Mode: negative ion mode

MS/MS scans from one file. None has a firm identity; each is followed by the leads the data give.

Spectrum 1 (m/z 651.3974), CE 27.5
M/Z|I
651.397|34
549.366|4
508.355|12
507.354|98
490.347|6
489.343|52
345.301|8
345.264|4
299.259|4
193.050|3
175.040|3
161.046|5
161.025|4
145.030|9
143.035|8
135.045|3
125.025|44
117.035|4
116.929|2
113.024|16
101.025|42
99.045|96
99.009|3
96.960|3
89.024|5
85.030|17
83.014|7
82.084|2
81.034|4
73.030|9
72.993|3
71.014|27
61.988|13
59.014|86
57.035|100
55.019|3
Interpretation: Candidate ion formulas, none certain: C33H55N4O9- 0.55; C32H59O13- 0.44. Under C33H55N4O9-: assigned ions: 507.354 C26H51O9-, 345.301 C20H41O4-, 161.025 C9H5O3-, 145.030 C9H5O2-, 143.035 C6H7O4-, 125.025 C6H5O3-, 113.024 C5H5O3-, 101.025 C4H5O3-, 99.045 C5H7O2-, 89.024 C3H5O3-, 85.030 C4H5O2-, 83.014 C4H3O2-, 81.034 C5H5O-, 73.030 C3H5O2-, 71.014 C3H3O2-, 59.014 C2H3O2-, 57.035 C3H5O-.

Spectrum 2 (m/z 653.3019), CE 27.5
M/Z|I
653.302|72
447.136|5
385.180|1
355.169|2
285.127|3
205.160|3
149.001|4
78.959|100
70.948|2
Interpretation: Best ion formula, uncertain: C33H51O9P2-.
Peaks: m/z 78.959 O3P-; m/z 447.136 C19H29O8P2-; m/z 653.302 precursor

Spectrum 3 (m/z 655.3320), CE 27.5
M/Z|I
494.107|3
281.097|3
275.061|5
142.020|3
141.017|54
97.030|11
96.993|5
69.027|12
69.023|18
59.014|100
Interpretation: By mass alone: 97.030 C5H5O2-, 59.014 C2H3O2-.

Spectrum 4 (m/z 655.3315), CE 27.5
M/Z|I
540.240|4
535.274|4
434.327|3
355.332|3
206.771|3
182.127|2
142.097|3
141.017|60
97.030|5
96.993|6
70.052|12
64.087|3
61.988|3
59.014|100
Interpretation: By mass alone: 97.030 C5H5O2-, 59.014 C2H3O2-.

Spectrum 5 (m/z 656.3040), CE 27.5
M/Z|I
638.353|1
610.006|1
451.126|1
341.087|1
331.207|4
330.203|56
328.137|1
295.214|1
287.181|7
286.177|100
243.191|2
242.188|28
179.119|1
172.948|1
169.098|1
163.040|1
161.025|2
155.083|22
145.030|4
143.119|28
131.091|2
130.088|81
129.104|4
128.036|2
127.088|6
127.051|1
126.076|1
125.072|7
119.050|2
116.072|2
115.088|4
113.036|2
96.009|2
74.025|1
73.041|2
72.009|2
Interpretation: By mass alone: 155.083 C7H11N2O2-, 143.119 C7H15N2O-, 130.088 C6H12NO2-, 127.088 C6H11N2O-, 125.072 C6H9N2O-. Candidate ion formulas, none certain: C30H46N3O13- 0.08.

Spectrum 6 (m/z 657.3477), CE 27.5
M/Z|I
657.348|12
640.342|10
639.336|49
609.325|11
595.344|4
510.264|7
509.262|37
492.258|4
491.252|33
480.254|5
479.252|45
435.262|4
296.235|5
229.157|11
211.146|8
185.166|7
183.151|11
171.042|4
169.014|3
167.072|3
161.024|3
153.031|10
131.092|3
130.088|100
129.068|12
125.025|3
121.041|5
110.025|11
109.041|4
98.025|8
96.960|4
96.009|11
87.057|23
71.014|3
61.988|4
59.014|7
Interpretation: Candidate ion formulas, none certain: C38H46FN4O5- 0.55. Top candidate: [M-H]- of C38H47FN4O5. Under C38H46FN4O5-: fragments: 639.336 C38H44FN4O4-, 609.325 C37H42FN4O3-, 491.252 C33H32FN2O-, 229.157 C11H21N2O3-, 185.166 C10H21N2O-, 183.151 C10H19N2O-, 153.031 C6H5N2O3-, 130.088 C6H12NO2-, 129.068 C5H9N2O2-, 121.041 C6H5N2O-, 110.025 C5H4NO2-, 109.041 C5H5N2O-, 96.009 C4H2NO2-, 87.057 C3H7N2O-, 59.014 C2H3O2-.

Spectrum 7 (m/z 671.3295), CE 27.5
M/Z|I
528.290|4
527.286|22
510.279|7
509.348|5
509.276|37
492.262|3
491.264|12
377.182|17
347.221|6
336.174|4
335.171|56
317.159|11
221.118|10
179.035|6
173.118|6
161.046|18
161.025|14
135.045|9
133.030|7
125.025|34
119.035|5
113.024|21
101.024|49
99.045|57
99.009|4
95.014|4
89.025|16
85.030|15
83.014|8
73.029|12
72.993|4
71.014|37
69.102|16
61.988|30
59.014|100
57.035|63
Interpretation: Best ion formula, uncertain: C33H51O14-.
Peaks: m/z 57.035 C3H5O-; m/z 59.014 C2H3O2-; m/z 71.014 C3H3O2-; m/z 72.993 C2HO3-; m/z 73.029 C3H5O2-; m/z 83.014 C4H3O2-; m/z 85.030 C4H5O2-; m/z 89.025 C3H5O3-; m/z 95.014 C5H3O2-; m/z 99.045 C5H7O2-; m/z 101.024 C4H5O3-; m/z 113.024 C5H5O3-; m/z 119.035 C4H7O4-; m/z 125.025 C6H5O3-; m/z 133.030 C8H5O2-; m/z 135.045 C8H7O2-; m/z 161.025 C9H5O3-; m/z 161.046 C6H9O5-; m/z 173.118 C9H17O3-; m/z 179.035 C9H7O4-; m/z 221.118 C13H17O3-; m/z 335.171 C15H27O8-; m/z 377.182 C17H29O9-; m/z 509.276 C27H41O9- (loss of C6H10O5); m/z 509.348 C29H49O7- (loss of C4H2O7); m/z 527.286 C27H43O10- (loss of C6H8O4)

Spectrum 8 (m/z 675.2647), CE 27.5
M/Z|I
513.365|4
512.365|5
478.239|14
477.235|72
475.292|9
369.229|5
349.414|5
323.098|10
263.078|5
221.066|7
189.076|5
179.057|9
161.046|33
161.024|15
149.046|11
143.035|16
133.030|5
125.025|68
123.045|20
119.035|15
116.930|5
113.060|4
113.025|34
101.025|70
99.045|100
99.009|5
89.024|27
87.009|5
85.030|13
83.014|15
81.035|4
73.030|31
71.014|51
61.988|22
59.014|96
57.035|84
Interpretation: By mass alone: 161.046 C6H9O5-, 149.046 C5H9O5-, 125.025 C6H5O3-, 123.045 C7H7O2-, 113.025 C5H5O3-, 101.025 C4H5O3-, 99.045 C5H7O2-, 89.024 C3H5O3-, 85.030 C4H5O2-, 83.014 C4H3O2-, 73.030 C3H5O2-, 71.014 C3H3O2-, 59.014 C2H3O2-, 57.035 C3H5O-. Possible markers: 161.046 (hexose fragment), 113.025 (hexuronic acid or hexose fragment), 89.024 (lactate). Candidate ion formulas, none certain: C34H43O14- 0.29.

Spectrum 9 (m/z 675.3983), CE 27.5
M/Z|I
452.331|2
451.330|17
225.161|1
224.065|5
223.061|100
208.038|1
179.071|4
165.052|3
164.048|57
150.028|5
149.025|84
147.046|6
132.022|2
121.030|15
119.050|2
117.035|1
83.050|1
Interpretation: Candidate ion formulas, none certain: C35H55N4O9- 0.09.

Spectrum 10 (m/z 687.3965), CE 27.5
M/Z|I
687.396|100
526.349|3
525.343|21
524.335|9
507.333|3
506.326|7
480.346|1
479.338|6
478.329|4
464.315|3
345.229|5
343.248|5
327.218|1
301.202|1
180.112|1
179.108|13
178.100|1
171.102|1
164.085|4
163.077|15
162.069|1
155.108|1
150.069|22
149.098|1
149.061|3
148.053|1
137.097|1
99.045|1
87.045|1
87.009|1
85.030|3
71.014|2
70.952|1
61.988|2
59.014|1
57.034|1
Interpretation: Neutral losses: C6H10O5 to 525.343, C6H12O6 to 507.333. By mass alone: 155.108 C9H15O2-, 85.030 C4H5O2-, 71.014 C3H3O2-, 59.014 C2H3O2-.

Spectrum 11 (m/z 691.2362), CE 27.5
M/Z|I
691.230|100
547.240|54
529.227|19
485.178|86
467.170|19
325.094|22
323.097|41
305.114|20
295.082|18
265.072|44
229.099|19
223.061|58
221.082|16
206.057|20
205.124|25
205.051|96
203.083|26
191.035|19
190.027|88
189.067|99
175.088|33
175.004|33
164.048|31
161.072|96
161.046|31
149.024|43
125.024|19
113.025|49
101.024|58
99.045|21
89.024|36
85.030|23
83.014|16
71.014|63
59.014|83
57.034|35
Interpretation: By mass alone: 161.046 C6H9O5-, 149.024 C8H5O3-, 125.024 C6H5O3-, 113.025 C5H5O3-, 101.024 C4H5O3-, 99.045 C5H7O2-, 89.024 C3H5O3-, 85.030 C4H5O2-, 83.014 C4H3O2-, 71.014 C3H3O2-, 59.014 C2H3O2-, 57.034 C3H5O-. Possible markers: 161.046 (hexose fragment), 113.025 (hexuronic acid or hexose fragment), 89.024 (lactate).

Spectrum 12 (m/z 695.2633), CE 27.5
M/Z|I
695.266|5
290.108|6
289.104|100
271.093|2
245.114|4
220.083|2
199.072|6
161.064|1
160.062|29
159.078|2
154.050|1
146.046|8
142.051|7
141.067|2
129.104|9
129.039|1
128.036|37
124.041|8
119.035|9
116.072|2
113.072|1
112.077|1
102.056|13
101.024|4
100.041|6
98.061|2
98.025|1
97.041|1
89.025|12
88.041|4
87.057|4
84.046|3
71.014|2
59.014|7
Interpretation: [M-H]- of C27H44N4O17; a weak lead is (NAG)(NAM)-Ae, CC(=O)NC1C(OC2C(CO)OC(O)C(NC(C)=O)C2OC(C)C(=O)NC(C)C(=O)NC(CCC(=O)O)C(=O)O)OC(CO)C(O)C1O or something close to it.
Candidates for C27H44N4O17 [M-H]-, with the chance of each: 65% (NAG)(NAM)-Ae, CC(=O)NC1C(OC2C(CO)OC(O)C(NC(C)=O)C2OC(C)C(=O)NC(C)C(=O)NC(CCC(=O)O)C(=O)O)OC(CO)C(O)C1O; 35% none of these
Peaks: m/z 59.014 C2H3O2-; m/z 88.041 C3H6NO2-; m/z 89.025 C3H5O3-; m/z 100.041 C4H6NO2-; m/z 101.024 C4H5O3-; m/z 102.056 C4H8NO2-; m/z 119.035 C4H7O4-; m/z 124.041 C6H6NO2-; m/z 128.036 C5H6NO3-; m/z 129.104 C6H13N2O-; m/z 142.051 C6H8NO3-; m/z 146.046 C5H8NO4-; m/z 160.062 C6H10NO4-; m/z 199.072 C8H11N2O4-; m/z 245.114 C10H17N2O5-; m/z 289.104 C11H17N2O7-; m/z 695.266 precursor

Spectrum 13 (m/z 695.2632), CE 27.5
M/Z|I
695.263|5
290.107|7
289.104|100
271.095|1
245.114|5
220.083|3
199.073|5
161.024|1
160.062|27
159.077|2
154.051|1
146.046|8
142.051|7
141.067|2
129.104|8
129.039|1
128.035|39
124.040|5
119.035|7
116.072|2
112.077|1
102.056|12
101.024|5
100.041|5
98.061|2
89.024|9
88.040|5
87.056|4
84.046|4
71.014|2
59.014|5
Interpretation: [M-H]- of C27H44N4O17; a weak lead is (NAG)(NAM)-Ae, CC(=O)NC1C(OC2C(CO)OC(O)C(NC(C)=O)C2OC(C)C(=O)NC(C)C(=O)NC(CCC(=O)O)C(=O)O)OC(CO)C(O)C1O or something close to it.
Candidates for C27H44N4O17 [M-H]-, with the chance of each: 65% (NAG)(NAM)-Ae, CC(=O)NC1C(OC2C(CO)OC(O)C(NC(C)=O)C2OC(C)C(=O)NC(C)C(=O)NC(CCC(=O)O)C(=O)O)OC(CO)C(O)C1O; 35% none of these
Peaks: m/z 59.014 C2H3O2-; m/z 88.040 C3H6NO2-; m/z 89.024 C3H5O3-; m/z 100.041 C4H6NO2-; m/z 101.024 C4H5O3-; m/z 102.056 C4H8NO2-; m/z 119.035 C4H7O4-; m/z 124.040 C6H6NO2-; m/z 128.035 C5H6NO3-; m/z 129.104 C6H13N2O-; m/z 142.051 C6H8NO3-; m/z 146.046 C5H8NO4-; m/z 160.062 C6H10NO4-; m/z 199.073 C8H11N2O4-; m/z 289.104 C11H17N2O7-; m/z 695.263 precursor

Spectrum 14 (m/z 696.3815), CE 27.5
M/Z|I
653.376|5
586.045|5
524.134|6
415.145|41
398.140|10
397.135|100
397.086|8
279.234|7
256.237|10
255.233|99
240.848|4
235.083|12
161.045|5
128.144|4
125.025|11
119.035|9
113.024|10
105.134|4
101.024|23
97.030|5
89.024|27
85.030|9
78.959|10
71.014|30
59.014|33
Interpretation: By mass alone: 125.025 C6H5O3-, 119.035 C4H7O4-, 113.024 C5H5O3-, 101.024 C4H5O3-, 97.030 C5H5O2-, 89.024 C3H5O3-, 85.030 C4H5O2-, 71.014 C3H3O2-, 59.014 C2H3O2-. Possible markers: 89.024 (lactate).

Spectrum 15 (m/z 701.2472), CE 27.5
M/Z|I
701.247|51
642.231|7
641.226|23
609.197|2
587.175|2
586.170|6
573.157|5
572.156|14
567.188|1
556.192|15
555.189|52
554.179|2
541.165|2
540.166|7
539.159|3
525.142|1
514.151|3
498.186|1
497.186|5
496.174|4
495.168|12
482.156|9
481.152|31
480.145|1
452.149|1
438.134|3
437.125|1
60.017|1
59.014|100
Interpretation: Neutral losses: C2H4O2 to 641.226, C6H10O4 to 555.189. Candidate ion formulas, none certain: C33H38FN4O12- 0.81. Top candidate: [M-H]- of C33H39FN4O12. Under C33H38FN4O12-: peaks explained: 641.226 C31H34FN4O10-, 586.170 C27H28N3O12-, 572.156 C31H26NO10-, 59.014 C2H3O2-.
